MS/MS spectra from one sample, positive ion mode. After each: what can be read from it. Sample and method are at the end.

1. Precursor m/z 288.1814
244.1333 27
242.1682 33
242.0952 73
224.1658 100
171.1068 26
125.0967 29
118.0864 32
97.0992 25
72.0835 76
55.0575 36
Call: Precursor loses CH2O2 + H2O to 224.1658. Fragments with one fitting formula: 125.0967 C8H13O+, 118.0864 C5H12NO2+. Retention 914 s.

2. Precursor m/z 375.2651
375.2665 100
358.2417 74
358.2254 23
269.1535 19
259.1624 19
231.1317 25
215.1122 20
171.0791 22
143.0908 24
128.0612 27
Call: Not annotated. Retention 914 s.

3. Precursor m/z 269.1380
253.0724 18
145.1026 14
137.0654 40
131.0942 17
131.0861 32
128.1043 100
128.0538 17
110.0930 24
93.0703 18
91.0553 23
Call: Fragments with one fitting formula: 131.0861 C10H11+, 93.0703 C7H9+, 91.0553 C7H7+. Commonly read as 91.0553 (benzyl or tropylium), though other structures fit. Retention 915 s.

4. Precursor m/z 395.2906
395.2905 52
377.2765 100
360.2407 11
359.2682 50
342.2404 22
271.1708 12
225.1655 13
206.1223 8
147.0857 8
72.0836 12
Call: Ion formula probably C22H39N2O4+. The call may need more than this one scan. Retention 915 s.

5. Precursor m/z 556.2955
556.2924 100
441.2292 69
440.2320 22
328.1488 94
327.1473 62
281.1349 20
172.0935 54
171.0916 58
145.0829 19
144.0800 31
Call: Ion C28H39N6O6+, likely [M+H]+ of C28H38N6O6; structure open. The selected precursor is its M+1 isotope peak. Retention 915 s.

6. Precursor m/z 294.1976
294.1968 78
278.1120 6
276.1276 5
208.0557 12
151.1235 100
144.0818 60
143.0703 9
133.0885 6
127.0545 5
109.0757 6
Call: Candidate ion formulas, none certain: C19H24N3+ (48% of fragment height). Fragments with one fitting formula: 144.0818 C10H10N+, 127.0545 C10H7+, 109.0757 C6H9N2+. Retention 918 s.

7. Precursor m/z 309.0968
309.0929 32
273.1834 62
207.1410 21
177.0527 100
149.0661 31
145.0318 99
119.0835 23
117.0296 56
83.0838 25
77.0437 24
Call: Unassigned. Retention 919 s.

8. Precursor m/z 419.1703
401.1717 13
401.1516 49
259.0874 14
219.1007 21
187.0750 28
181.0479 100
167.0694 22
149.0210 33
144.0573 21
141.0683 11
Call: Ion formula probably C22H27O8+. Retention 919 s.

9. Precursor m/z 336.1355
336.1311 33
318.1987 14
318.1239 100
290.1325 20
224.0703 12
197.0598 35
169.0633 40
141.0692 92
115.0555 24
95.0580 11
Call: Candidate ion formulas, none certain: C17H23NO4P+ (81% of fragment height). Precursor loses H2O to 318.1239. Retention 923 s.

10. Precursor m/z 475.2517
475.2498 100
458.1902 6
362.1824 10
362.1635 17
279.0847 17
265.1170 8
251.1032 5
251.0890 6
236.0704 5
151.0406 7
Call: Ion C22H36N4NaO6+, likely [M+Na]+ of C22H36N4O6; structure open. This ion alone may not settle the call. Retention 923 s.
Assigned peaks: 475.2498: C22H36N4NaO6+ precursor; 236.0704: C15H10NO2+

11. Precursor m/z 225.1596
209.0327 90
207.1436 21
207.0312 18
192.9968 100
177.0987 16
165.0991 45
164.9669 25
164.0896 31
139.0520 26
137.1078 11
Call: Ion formula probably C12H21N2O2+. This scan alone may not settle the call. Much of the strong signal is not assigned to this ion. Retention 924 s.

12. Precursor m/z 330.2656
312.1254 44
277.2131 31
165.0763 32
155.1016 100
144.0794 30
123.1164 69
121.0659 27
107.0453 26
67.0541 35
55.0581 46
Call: Fragments with one fitting formula: 123.1164 C9H15+, 121.0659 C8H9O+, 67.0541 C5H7+. Retention 924 s.

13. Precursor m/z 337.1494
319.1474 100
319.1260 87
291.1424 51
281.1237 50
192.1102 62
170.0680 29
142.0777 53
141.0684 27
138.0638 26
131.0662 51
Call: Ion formula probably C18H22N2NaO3+. This ion alone may not settle the call. Retention 924 s.

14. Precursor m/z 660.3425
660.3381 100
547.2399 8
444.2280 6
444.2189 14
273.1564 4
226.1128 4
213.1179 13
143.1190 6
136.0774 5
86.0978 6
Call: Fragments with one fitting formula: 143.1190 C7H15N2O+. Retention 924 s.

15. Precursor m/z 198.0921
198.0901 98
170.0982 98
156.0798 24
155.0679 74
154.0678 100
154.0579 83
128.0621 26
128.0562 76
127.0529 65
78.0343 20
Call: Ion formula probably C13H12NO+. The call may need more than this one scan. Retention 925 s.

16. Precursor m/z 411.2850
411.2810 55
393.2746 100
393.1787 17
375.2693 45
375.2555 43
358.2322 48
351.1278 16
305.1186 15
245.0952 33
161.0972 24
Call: Ion formula probably C22H39N2O5+. Retention 925 s.

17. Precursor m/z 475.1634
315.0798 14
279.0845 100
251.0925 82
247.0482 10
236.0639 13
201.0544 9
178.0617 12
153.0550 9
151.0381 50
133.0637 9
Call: Ion formula probably C24H27O10+. Retention 925 s.
Assigned peaks: 279.0845: C14H15O6+; 251.0925: C13H15O5+; 201.0544: C12H9O3+; 178.0617: C10H10O3+•; 153.0550: C8H9O3+; 151.0381: C8H7O3+; 133.0637: C9H9O+

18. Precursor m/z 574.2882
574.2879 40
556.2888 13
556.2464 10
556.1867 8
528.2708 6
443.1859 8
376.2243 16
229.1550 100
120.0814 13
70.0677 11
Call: Ion C28H40N5O8+, likely [M+H]+ of C28H39N5O8; structure open. Retention 925 s.
Assigned peaks: 574.2879: C28H40N5O8+ precursor; 376.2243: C20H30N3O4+; 229.1550: C11H21N2O3+; 120.0814: C8H10N+

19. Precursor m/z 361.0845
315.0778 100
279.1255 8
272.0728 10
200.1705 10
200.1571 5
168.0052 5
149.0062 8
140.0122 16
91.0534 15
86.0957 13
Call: Precursor loses CH2O2 to 315.0778. Fragments with one fitting formula: 86.0957 C5H12N+. Retention 926 s.

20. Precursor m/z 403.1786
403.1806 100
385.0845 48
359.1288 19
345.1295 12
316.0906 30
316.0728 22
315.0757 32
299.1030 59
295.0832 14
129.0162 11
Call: No annotation. Retention 926 s.

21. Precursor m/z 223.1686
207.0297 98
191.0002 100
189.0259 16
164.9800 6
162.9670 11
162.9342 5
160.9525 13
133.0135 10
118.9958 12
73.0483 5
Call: Ion formula probably C14H23O2+. The call may need more than this one scan. Much of the strong signal is not assigned to this ion. Retention 927 s.

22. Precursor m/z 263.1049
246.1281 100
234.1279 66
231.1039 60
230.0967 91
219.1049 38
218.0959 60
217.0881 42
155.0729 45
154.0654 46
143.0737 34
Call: Reads as calcium adduct ion (CaC12H19N2O2+). Retention 929 s.

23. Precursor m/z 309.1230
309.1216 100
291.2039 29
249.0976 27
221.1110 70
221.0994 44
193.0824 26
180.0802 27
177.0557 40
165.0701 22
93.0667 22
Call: Precursor loses C5H7NO3 to 180.0802. Retention 929 s.

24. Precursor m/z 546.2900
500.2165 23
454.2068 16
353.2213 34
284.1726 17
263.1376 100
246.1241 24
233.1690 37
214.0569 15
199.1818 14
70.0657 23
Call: Fragments with one fitting formula: 70.0657 C4H8N+. Commonly read as 70.0657 (proline immonium), though other structures fit. Retention 929 s.

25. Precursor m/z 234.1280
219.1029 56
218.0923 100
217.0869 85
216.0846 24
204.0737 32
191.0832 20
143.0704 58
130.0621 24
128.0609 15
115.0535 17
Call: Ion formula probably C17H16N+. The call may need more than this one scan. Much of the strong signal is not assigned to this ion. Retention 930 s.

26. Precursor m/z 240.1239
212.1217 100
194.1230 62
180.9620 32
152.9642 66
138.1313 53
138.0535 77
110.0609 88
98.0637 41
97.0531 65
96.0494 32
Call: Fragments with one fitting formula: 110.0609 C6H8NO+. Retention 930 s.

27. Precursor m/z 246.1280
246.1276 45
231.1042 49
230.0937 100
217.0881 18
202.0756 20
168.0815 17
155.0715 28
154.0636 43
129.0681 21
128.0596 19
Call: Ion formula C18H16N+; adduct and structure open. This ion alone may not settle the call. Much of the strong signal is not assigned to this ion. Retention 930 s.

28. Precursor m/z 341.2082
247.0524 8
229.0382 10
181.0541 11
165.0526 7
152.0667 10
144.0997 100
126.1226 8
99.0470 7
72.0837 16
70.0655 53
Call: Ion formula probably C17H29N2O5+. Much of the strong signal is not assigned to this ion. Retention 930 s.

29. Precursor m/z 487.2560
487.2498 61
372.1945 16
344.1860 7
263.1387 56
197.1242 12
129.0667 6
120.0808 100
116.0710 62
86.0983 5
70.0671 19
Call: Fragments with one fitting formula: 120.0808 C8H10N+, 116.0710 C5H10NO2+. Commonly read as 120.0808 (phenylalanine immonium), though other structures fit. Retention 930 s.

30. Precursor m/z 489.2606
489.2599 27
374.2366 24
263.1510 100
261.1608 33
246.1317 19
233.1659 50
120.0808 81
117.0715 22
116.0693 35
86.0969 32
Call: Ion C25H35N4O6+, likely [M+H]+ of C25H34N4O6; structure open. The selected precursor is its M+2 isotope peak. Retention 931 s.

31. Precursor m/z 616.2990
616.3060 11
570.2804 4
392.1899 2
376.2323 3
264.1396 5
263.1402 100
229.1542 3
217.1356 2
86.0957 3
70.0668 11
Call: Ion C30H42N5O9+, likely [M+H]+ of C30H41N5O9; structure open. Retention 932 s.
Assigned peaks: 264.1396: C18H18NO+; 263.1402: C14H19N2O3+

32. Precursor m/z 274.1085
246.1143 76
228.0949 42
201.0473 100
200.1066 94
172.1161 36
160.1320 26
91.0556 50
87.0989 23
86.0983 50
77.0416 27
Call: Precursor loses CO to 246.1143. Retention 932 s.

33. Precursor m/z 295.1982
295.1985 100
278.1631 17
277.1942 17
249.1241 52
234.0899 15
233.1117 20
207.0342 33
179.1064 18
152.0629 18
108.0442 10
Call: Ion formula C14H28N2NaO3+; adduct and structure open. This ion alone may not settle the call. Retention 932 s.

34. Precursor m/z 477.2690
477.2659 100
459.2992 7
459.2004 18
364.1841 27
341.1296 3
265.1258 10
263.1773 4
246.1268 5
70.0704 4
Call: Ion C22H38N4NaO6+, likely [M+Na]+ of C22H38N4O6; structure open. This ion alone may not settle the call. Retention 933 s.
Assigned peaks: 477.2659: C22H38N4NaO6+ precursor; 265.1258: C10H18N4NaO3+

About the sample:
Source given for the study: vinegar
Instrument: Agilent 5977B,  TripleTOF5600
Material: commercial vinegar
Dataset: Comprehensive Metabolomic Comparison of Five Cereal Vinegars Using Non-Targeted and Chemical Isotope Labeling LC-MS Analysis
